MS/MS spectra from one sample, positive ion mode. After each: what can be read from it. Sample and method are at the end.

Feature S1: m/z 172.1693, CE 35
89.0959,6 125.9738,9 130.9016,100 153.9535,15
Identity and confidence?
Ion formula probably C10H22NO+. Much of the strong signal is not assigned to this ion. Observed at 8.2 min.

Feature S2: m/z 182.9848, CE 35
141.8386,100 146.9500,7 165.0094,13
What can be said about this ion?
Reads as inorganic or metal-containing ion. This scan alone may not settle the call. The spectrum may be mixed. Observed at 7.1 min.

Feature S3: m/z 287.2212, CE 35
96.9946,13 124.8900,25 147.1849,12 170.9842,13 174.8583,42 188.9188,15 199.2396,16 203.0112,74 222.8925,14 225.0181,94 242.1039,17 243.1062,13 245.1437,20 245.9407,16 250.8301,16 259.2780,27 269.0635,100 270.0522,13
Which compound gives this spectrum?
Ion formula probably C16H31O4+. This scan alone may not settle the call. Much of the strong signal is not assigned to this ion. Observed at 7.6 min.

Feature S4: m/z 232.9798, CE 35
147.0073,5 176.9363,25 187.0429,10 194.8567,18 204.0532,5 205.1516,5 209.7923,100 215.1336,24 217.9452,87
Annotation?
Reads as inorganic or metal-containing ion. This scan alone may not settle the call. Observed at 8.0 min.

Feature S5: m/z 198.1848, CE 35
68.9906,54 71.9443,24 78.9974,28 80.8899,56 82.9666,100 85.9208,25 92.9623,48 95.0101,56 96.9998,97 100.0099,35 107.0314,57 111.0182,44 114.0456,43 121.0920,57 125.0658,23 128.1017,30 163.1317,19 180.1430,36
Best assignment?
Ion formula probably C12H24NO+. This scan alone may not settle the call. Much of the strong signal is not assigned to this ion. Observed at 5.9 min.

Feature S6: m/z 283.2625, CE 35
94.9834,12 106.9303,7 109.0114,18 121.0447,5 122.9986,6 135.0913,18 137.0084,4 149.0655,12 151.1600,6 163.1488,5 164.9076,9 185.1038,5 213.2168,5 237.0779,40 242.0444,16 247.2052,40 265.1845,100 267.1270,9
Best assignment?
No formula scored well. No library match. Observed at 5.5 min.

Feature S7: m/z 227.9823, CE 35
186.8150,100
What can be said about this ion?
Reads as inorganic or metal-containing ion. This scan alone may not settle the call. The spectrum may be mixed. Observed at 5.2 min.

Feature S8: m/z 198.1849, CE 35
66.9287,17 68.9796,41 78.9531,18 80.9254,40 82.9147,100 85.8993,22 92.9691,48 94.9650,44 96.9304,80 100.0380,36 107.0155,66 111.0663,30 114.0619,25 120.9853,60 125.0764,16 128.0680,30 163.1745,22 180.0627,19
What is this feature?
Ion formula probably C12H24NO+. Much of the strong signal is not assigned to this ion. Observed at 7.1 min.

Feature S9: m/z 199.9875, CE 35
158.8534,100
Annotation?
Reads as inorganic or metal-containing ion. This scan alone may not settle the call. Observed at 8.2 min.

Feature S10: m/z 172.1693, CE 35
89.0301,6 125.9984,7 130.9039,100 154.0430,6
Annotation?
Ion formula probably C10H22NO+. This scan alone may not settle the call. Much of the strong signal is not assigned to this ion. Observed at 7.0 min.

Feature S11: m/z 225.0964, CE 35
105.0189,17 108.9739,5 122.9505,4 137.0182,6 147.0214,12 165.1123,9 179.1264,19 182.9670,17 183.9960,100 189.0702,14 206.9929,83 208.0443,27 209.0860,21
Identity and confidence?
No formula scored well. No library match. Observed at 5.9 min.

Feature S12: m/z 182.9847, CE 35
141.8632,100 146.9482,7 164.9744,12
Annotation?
Reads as inorganic or metal-containing ion. The spectrum may be mixed. Observed at 6.0 min.

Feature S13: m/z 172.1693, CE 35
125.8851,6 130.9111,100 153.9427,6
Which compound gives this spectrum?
Ion formula probably C10H22NO+. Much of the strong signal is not assigned to this ion. Observed at 6.4 min.

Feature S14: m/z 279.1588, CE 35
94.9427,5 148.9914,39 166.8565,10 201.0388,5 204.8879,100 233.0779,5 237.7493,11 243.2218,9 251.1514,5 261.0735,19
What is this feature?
Ion formula probably C16H23O4+. This scan alone may not settle the call. Much of the strong signal is not assigned to this ion. Observed at 6.2 min.

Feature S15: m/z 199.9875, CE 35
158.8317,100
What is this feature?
Reads as inorganic or metal-containing ion. Observed at 6.3 min.

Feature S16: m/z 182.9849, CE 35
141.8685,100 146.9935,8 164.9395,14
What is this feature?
Reads as inorganic or metal-containing ion. The spectrum may be mixed. Observed at 6.6 min.

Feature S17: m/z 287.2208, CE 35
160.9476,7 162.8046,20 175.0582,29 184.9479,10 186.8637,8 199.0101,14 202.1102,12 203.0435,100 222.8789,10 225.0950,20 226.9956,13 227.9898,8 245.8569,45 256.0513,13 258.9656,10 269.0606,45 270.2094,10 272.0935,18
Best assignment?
Ion formula probably C16H31O4+. This scan alone may not settle the call. Much of the strong signal is not assigned to this ion. Observed at 8.3 min.

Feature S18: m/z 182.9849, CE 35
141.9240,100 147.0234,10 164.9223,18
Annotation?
Reads as inorganic or metal-containing ion. The spectrum may be mixed. Observed at 5.3 min.

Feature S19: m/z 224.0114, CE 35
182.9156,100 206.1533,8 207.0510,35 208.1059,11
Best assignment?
Reads as inorganic or metal-containing ion. This scan alone may not settle the call. The spectrum may be mixed. Observed at 6.9 min.

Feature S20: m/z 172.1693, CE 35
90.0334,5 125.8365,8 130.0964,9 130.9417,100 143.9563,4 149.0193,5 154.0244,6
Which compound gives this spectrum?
Ion formula probably C10H22NO+. Much of the strong signal is not assigned to this ion. The spectrum may be mixed. Observed at 7.6 min.

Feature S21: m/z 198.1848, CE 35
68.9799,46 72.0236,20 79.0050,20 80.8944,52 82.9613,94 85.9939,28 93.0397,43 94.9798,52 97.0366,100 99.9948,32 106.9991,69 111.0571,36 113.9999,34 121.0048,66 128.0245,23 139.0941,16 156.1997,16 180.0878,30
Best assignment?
Ion formula probably C12H24NO+. Much of the strong signal is not assigned to this ion. Observed at 8.3 min.

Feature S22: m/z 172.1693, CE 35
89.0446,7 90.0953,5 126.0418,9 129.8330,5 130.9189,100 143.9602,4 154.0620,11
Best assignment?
Ion formula probably C10H22NO+. This scan alone may not settle the call. Much of the strong signal is not assigned to this ion. Observed at 5.1 min.

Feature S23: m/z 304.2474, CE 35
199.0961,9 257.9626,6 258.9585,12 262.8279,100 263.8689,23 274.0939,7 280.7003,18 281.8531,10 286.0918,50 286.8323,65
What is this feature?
Ion formula probably C16H34NO4+. Another ion of the same compound would help confirm this. Much of the strong signal is not assigned to this ion. Observed at 7.9 min.

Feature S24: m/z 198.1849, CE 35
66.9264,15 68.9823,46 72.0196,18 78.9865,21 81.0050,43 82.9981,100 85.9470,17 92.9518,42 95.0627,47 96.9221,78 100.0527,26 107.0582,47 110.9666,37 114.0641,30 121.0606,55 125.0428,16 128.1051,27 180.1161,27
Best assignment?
Ion formula probably C12H24NO+. Much of the strong signal is not assigned to this ion. The spectrum may be mixed. Observed at 7.7 min.

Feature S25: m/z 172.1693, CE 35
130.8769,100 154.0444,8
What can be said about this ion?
Ion formula probably C10H22NO+. Much of the strong signal is not assigned to this ion. Observed at 5.7 min.

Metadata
Listed for the study as a whole: Petroselinum crispum, blank sample
MS platform: LTQ-FT (Thermo Fisher Scientific)
Sample metadata: tissue: shoot; organism: Petroselinum crispum; treatment: greenhouse grown; cultivar: Paramount
Data set: LC-MS analysis of parsley
